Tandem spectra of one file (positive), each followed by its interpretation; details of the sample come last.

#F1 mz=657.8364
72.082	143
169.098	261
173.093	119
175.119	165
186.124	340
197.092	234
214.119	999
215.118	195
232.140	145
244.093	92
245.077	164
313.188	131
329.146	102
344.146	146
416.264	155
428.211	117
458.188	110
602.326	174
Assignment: Small ions: 173.093 C7H13N2O3+, 169.098 C8H13N2O2+. RT = 3.2 min

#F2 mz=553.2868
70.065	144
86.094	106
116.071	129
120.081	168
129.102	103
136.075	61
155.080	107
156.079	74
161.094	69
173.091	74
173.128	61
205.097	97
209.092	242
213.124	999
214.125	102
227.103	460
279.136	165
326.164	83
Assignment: Small ions: 120.081 C8H10N+, 116.071 C5H10NO2+, 70.065 C4H8N+. Possible markers: 120.081 (phenylalanine immonium). RT = 3.3 min

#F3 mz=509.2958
70.066	48
84.046	37
84.084	47
86.097	307	C5H12N+
116.071	63	C5H10NO2+
120.080	82
129.100	52
136.078	39
142.121	59
143.116	38
182.082	124	C9H12NO3+
187.145	999	C9H19N2O2+
188.147	85
189.088	38
199.180	82
215.138	482
216.143	43
295.163	142
Assignment: C25H41N4O7+; most likely C25H40N4O7 as [M+H]+. No structure assigned. This scan alone may not settle the call. RT = 3.3 min

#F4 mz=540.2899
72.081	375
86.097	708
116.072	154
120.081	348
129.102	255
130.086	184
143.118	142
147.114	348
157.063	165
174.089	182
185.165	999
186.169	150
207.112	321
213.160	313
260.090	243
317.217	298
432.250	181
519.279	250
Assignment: Small ions: 143.118 C7H15N2O+, 120.081 C8H10N+, 86.097 C5H12N+, 72.081 C4H10N+. Possible markers: 120.081 (phenylalanine immonium). RT = 3.3 min

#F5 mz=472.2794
86.095	294
101.069	78
116.072	103	C5H10NO2+
120.081	123	C8H10N+
127.087	65	C6H11N2O+
136.079	97
137.060	114	C8H9O2+
143.121	65
188.070	79	C11H10NO2+
206.118	999	C12H16NO2+
207.122	143
215.139	82	C10H19N2O3+
236.130	201	C13H18NO3+
237.129	81	C17H17O+
244.164	80
250.146	66
307.203	83	C17H27N2O3+ (C9H11NO2 lost)
472.279	633	C26H38N3O5+ precursor
Assignment: C26H38N3O5+; most likely C26H37N3O5 as [M+H]+. No structure assigned. This scan alone may not settle the call. RT = 3.3 min.
Chance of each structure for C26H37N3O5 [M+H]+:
- 0.13 COc1cc(CCC(=O)NCCCCNCCCNC(=O)CCc2ccc(O)cc2)ccc1O (in silico)
- 0.87 not listed

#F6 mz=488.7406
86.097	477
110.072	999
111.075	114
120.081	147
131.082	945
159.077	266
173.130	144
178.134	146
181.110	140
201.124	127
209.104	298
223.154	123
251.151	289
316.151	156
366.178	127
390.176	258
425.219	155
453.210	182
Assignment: Small ions: 159.077 C6H11N2O3+, 131.082 C5H11N2O2+, 120.081 C8H10N+, 110.072 C5H8N3+, 86.097 C5H12N+. Possible markers: 110.072 (histidine immonium), 86.097 (leucine or isoleucine immonium). RT = 3.3 min

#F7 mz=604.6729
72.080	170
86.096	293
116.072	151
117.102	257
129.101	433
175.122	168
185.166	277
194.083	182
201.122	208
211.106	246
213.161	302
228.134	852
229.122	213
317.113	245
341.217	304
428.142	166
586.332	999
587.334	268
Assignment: Small ions: 86.096 C5H12N+, 72.080 C4H10N+. Possible markers: 86.096 (leucine or isoleucine immonium). RT = 3.4 min

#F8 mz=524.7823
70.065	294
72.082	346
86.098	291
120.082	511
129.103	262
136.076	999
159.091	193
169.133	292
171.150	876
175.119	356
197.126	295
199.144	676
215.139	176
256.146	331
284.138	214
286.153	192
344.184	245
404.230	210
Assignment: Small ions: 171.150 C9H19N2O+, 159.091 C10H11N2+, 136.076 C8H10NO+, 129.103 C6H13N2O+, 70.065 C4H8N+. Possible markers: 159.091 (tryptophan immonium), 136.076 (tyrosine immonium), 70.065 (proline immonium). RT = 3.4 min

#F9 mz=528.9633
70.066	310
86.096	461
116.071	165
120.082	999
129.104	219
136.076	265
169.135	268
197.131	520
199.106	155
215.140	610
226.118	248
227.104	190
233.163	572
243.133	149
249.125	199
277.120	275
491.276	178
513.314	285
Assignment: Small ions: 136.076 C8H10NO+, 116.071 C5H10NO2+, 86.096 C5H12N+. Possible markers: 136.076 (tyrosine immonium), 86.096 (leucine or isoleucine immonium). RT = 3.4 min

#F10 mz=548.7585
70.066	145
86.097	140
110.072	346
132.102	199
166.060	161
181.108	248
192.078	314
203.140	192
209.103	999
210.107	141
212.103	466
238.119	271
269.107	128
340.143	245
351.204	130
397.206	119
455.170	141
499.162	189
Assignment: Small ions: 110.072 C5H8N3+, 86.097 C5H12N+. Possible markers: 110.072 (histidine immonium). RT = 3.4 min

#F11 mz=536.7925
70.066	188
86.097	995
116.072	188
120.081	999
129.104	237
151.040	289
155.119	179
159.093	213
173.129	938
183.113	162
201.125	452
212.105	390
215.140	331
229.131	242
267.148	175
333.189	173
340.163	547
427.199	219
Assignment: Small ions: 120.081 C8H10N+, 86.097 C5H12N+. Possible markers: 120.081 (phenylalanine immonium), 86.097 (leucine or isoleucine immonium). RT = 3.4 min

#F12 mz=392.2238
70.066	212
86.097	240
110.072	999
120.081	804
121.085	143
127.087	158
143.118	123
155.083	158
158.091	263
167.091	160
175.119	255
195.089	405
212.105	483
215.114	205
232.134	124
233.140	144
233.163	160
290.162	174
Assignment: Small ions: 143.118 C7H15N2O+, 127.087 C6H11N2O+, 120.081 C8H10N+, 86.097 C5H12N+. Possible markers: 120.081 (phenylalanine immonium), 86.097 (leucine or isoleucine immonium). RT = 3.4 min

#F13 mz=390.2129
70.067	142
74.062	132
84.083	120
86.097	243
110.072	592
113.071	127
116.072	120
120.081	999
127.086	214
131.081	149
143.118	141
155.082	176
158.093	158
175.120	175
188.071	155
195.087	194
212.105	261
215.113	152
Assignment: Small ions: 155.082 C7H11N2O2+, 143.118 C7H15N2O+, 131.081 C5H11N2O2+, 120.081 C8H10N+, 113.071 C5H9N2O+, 86.097 C5H12N+. Possible markers: 120.081 (phenylalanine immonium), 86.097 (leucine or isoleucine immonium). RT = 3.5 min

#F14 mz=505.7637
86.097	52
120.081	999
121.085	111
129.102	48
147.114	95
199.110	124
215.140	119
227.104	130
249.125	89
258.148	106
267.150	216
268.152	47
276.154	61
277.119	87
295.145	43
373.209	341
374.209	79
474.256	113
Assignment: Small ions: 147.114 C6H15N2O2+, 120.081 C8H10N+. Possible markers: 120.081 (phenylalanine immonium). RT = 3.5 min

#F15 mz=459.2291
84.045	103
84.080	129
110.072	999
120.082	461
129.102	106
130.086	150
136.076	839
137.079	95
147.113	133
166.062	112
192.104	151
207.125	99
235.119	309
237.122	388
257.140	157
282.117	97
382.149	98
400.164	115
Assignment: Small ions: 147.113 C6H15N2O2+, 136.076 C8H10NO+, 110.072 C5H8N3+, 84.045 C4H6NO+. Possible markers: 136.076 (tyrosine immonium), 110.072 (histidine immonium). RT = 3.5 min

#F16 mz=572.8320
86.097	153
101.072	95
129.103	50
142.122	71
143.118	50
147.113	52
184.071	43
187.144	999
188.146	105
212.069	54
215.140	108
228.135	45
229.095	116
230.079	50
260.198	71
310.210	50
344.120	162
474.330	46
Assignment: Small ions: 147.113 C6H15N2O2+, 143.118 C7H15N2O+, 129.103 C6H13N2O+, 101.072 C4H9N2O+. RT = 3.5 min

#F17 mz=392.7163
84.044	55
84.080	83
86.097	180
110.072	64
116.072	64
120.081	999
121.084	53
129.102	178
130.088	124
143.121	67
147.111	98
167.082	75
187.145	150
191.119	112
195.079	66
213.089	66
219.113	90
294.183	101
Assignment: Small ions: 167.082 C8H11N2O2+, 120.081 C8H10N+, 110.072 C5H8N3+, 86.097 C5H12N+, 84.080 C5H10N+, 84.044 C4H6NO+. Possible markers: 120.081 (phenylalanine immonium), 86.097 (leucine or isoleucine immonium). RT = 3.5 min

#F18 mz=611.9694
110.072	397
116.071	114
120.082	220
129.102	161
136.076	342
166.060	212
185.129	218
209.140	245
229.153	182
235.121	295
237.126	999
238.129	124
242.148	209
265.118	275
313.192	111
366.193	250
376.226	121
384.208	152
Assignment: Small ions: 136.076 C8H10NO+, 116.071 C5H10NO2+, 110.072 C5H8N3+. Possible markers: 136.076 (tyrosine immonium), 110.072 (histidine immonium). RT = 3.5 min

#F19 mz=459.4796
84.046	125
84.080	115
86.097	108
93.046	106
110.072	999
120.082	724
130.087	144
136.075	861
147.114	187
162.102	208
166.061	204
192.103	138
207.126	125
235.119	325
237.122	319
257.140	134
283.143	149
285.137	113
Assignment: Small ions: 166.061 C7H8N3O2+, 147.114 C6H15N2O2+, 130.087 C6H12NO2+, 86.097 C5H12N+. RT = 3.5 min

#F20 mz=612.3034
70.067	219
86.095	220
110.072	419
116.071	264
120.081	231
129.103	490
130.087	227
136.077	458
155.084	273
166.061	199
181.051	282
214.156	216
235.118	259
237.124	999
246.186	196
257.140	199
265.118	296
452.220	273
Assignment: Small ions: 130.087 C6H12NO2+, 129.103 C6H13N2O+, 120.081 C8H10N+, 116.071 C5H10NO2+. Possible markers: 120.081 (phenylalanine immonium). RT = 3.5 min

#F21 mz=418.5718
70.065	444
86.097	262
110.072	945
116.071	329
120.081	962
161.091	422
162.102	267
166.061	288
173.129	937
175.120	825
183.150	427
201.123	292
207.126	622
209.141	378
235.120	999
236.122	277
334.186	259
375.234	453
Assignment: Small ions: 173.129 C8H17N2O2+, 120.081 C8H10N+, 116.071 C5H10NO2+, 86.097 C5H12N+, 70.065 C4H8N+. Possible markers: 120.081 (phenylalanine immonium), 86.097 (leucine or isoleucine immonium), 70.065 (proline immonium). RT = 3.6 min

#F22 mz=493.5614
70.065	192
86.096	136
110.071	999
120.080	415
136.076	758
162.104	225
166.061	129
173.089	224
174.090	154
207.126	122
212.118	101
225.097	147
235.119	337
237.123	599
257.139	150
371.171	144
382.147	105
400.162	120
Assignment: Small ions: 136.076 C8H10NO+, 110.071 C5H8N3+, 70.065 C4H8N+. Possible markers: 136.076 (tyrosine immonium), 110.071 (histidine immonium), 70.065 (proline immonium). RT = 3.6 min

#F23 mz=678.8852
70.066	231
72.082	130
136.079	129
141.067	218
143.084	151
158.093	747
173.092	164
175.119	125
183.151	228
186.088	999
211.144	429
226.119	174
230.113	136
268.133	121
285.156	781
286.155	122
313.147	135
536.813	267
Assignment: Small ions: 173.092 C7H13N2O3+, 158.093 C6H12N3O2+, 141.067 C6H9N2O2+. RT = 3.6 min

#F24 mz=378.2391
70.068	38
72.082	43
84.081	80	C5H10N+
86.096	225	C5H12N+
111.091	37
120.081	999	C8H10N+
121.084	66
129.103	367	C6H13N2O+
130.085	51
166.088	35
173.129	250	C8H17N2O2+
184.109	53	C8H14N3O2+ (C12H18O2 lost)
209.094	119
219.149	287	C13H19N2O+ (C7H13NO3 lost)
220.154	52
226.119	54	C10H16N3O3+ (C10H16O lost)
304.169	45
314.157	46
Assignment: [M+H]+ of C20H31N3O4; a weak lead is Val-Leu-Phe, CC(C)CC(NC(=O)C(N)C(C)C)C(=O)NC(Cc1ccccc1)C(=O)O or something close to it. RT = 3.6 min

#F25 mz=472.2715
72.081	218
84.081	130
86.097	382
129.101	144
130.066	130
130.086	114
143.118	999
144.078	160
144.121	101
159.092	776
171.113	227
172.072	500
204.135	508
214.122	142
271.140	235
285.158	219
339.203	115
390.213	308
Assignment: Small ions: 172.072 C6H10N3O3+, 159.092 C10H11N2+, 86.097 C5H12N+, 84.081 C5H10N+, 72.081 C4H10N+. Possible markers: 159.092 (tryptophan immonium), 86.097 (leucine or isoleucine immonium). RT = 3.6 min

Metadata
Species: Acinonyx jubatus
MS platform: maXis
Study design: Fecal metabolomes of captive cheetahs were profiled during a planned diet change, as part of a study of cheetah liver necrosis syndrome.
Extract: 50% methanol
Method: C18 UHPLC, maXis Q-TOF, positive mode
Material: feces
Treatment: diet transition phase 3
Dataset: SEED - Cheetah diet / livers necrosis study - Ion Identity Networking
